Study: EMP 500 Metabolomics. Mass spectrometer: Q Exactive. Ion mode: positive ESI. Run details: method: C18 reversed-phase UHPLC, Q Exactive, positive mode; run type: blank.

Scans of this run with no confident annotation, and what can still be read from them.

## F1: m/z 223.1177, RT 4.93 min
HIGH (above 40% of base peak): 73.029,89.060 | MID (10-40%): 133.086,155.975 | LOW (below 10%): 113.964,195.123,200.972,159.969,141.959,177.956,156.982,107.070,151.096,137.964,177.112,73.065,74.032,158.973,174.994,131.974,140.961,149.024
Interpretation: Likely 2-[2-[2-(2-hydroxyethoxy)ethoxy]ethoxy]ethyl formate, O=COCCOCCOCCOCCO (C9H18O6, [M+H]+). Likely class: Carboxylic acids and derivatives.
Ranked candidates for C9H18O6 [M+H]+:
  2-[2-[2-(2-hydroxyethoxy)ethoxy]ethoxy]ethyl formate, O=COCCOCCOCCOCCO: 0.77
  none of these: 0.23
Peak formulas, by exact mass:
  m/z 73.029 C3H5O2+ (C6H14O4 lost)
  m/z 89.060 C4H9O2+ (piece *CCOCCO)
  m/z 195.123 C8H19O5+ (CO lost)

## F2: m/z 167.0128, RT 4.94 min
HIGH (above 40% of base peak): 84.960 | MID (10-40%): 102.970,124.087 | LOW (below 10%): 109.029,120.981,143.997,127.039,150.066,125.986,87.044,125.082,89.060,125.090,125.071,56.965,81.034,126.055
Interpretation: Reads as calcium adduct ion (CaC5H7N2O2+).

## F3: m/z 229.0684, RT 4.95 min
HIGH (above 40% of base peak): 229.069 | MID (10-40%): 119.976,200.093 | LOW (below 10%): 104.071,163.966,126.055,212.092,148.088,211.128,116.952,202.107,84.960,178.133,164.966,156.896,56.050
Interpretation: Low-mass fragments fit 56.050 C3H6N+.

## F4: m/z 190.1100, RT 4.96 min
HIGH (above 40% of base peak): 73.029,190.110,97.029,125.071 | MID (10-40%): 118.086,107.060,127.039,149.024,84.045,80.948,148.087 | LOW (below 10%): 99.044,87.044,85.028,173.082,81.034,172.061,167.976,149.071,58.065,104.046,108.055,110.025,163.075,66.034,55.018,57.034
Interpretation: Ion formula probably C9H12N5+. The call may need more than this one scan.

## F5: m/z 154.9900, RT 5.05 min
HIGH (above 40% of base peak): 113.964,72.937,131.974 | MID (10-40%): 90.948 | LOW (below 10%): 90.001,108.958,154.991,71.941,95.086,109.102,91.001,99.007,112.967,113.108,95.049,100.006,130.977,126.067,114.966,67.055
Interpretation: Likely inorganic or metal-containing ion.

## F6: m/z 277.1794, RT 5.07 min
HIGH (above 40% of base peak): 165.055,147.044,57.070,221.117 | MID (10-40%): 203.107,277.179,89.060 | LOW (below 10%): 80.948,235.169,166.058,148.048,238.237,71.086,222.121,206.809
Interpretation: Tentatively 3,5-Di-tert-butyl-4-hydroxycinnamic acid, (E)-, CC(C)(C)c1cc(C=CC(=O)O)cc(C(C)(C)C)c1O or a related isomer (C17H24O3, [M+H]+). Likely class: Cinnamic acids and derivatives.
Ranked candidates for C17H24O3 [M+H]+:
  3,5-Di-tert-butyl-4-hydroxycinnamic acid, (E)-, CC(C)(C)c1cc(C=CC(=O)O)cc(C(C)(C)C)c1O: 0.41
  6,8-ditert-butyl-2-hydroxy-2,3-dihydrochromen-4-one, CC(C)(C)c1cc2c(c(C(C)(C)C)c1)OC(O)CC2=O: 0.04
  none of these: 0.55
Peak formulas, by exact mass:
  m/z 57.070 C4H9+
  m/z 147.044 C9H7O2+ (C8H18O lost)
  m/z 165.055 C9H9O3+ (C8H16 lost)
  m/z 203.107 C13H15O2+ (C4H10O lost)
  m/z 221.117 C13H17O3+ (C4H8 lost)
  m/z 277.179 C17H25O3+ precursor

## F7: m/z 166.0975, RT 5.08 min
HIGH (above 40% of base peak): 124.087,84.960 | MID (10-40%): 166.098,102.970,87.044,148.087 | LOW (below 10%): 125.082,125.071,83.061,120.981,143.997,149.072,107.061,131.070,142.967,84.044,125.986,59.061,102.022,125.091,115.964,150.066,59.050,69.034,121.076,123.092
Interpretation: Ion formula probably C8H12N3O+.

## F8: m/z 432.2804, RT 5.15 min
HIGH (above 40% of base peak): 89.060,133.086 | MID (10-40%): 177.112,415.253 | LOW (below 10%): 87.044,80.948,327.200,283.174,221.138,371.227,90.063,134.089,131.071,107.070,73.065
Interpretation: Likely Nonaethylene glycol, OCCOCCOCCOCCOCCOCCOCCOCCOCCO (C18H38O10, [M+NH4]+). Likely class: Organooxygen compounds.
Ranked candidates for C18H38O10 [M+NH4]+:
  Nonaethylene glycol, OCCOCCOCCOCCOCCOCCOCCOCCOCCO: 0.88
  none of these: 0.12
Peak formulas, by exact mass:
  m/z 87.044 C4H7O2+
  m/z 89.060 C4H9O2+ (piece *CCOCCO)
  m/z 177.112 C8H17O4+ (piece *CCOCCOCCOCCO)
  m/z 415.253 C18H39O10+ (NH3 lost)

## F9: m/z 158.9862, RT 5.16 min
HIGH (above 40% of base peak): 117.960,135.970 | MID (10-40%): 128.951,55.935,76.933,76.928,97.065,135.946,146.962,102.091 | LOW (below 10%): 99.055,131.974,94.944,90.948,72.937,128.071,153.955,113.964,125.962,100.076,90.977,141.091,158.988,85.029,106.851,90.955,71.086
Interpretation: Likely inorganic or metal-containing ion.

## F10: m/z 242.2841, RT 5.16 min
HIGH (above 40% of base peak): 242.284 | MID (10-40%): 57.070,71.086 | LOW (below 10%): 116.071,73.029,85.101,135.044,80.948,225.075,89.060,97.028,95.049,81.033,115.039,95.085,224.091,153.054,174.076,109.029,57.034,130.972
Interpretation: Composition C16H36N+; not identified further.

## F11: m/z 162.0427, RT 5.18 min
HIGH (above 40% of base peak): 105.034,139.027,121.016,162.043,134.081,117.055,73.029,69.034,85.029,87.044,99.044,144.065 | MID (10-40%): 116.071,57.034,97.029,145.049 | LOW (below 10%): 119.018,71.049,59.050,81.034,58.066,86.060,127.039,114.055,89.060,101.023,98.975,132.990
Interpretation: Low-mass fragments fit 89.060 C4H9O2+, 87.044 C4H7O2+, 86.060 C4H8NO+, 85.029 C4H5O2+, 59.050 C3H7O+, 58.066 C3H8N+, 57.034 C3H5O+.

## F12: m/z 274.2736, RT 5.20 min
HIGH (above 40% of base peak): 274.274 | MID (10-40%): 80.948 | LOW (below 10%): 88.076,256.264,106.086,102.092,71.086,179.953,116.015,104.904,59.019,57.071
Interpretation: Composition C16H36NO2+; not identified further. Likely class: Fatty Acyls.
Peak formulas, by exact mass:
  m/z 57.071 C4H9+
  m/z 71.086 C5H11+
  m/z 256.264 C16H34NO+ (H2O lost)
  m/z 274.274 C16H36NO2+ precursor

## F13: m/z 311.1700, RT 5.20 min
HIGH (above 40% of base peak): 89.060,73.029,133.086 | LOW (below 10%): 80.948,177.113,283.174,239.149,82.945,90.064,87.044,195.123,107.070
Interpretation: Likely O=COCCOCCOCCOCCOCCOCCO (C13H26O8, [M+H]+). Likely class: Carboxylic acids and derivatives.
Ranked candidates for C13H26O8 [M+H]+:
  O=COCCOCCOCCOCCOCCOCCO: 0.71
  O=C(O)CCOCCOCCOCCOCCOCCO: 0.03
  none of these: 0.26
Peak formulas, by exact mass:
  m/z 73.029 C3H5O2+
  m/z 89.060 C4H9O2+ (piece *CCOCCO)
  m/z 177.113 C8H17O4+ (piece *CCOCCOCCOCCO)
  m/z 239.149 C10H23O6+ (C3H4O2 lost)
  m/z 283.174 C12H27O7+ (CO lost)

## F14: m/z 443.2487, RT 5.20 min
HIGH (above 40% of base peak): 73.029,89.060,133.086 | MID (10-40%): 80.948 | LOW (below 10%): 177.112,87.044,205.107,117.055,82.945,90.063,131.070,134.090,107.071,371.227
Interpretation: Likely formula C19H38O11 ([M+H]+, ion C19H39O11+).
Ranked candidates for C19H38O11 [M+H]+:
  O=COCCOCCOCCOCCOCCOCCOCCOCCOCCO (in silico): 0.17
  O=C(O)CCOCCOCCOCCOCCOCCOCCOCCOCCO: 0.05
  none of these: 0.78
Peak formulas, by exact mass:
  m/z 73.029 C3H5O2+
  m/z 87.044 C4H7O2+
  m/z 89.060 C4H9O2+
  m/z 177.112 C8H17O4+

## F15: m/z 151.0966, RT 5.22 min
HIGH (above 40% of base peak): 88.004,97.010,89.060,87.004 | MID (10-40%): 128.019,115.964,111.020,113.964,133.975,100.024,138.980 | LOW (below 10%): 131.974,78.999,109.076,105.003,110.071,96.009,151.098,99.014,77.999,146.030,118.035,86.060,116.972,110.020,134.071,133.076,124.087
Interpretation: Composition C6H15O4+; not identified further. Much of the strong signal is not assigned to this ion.
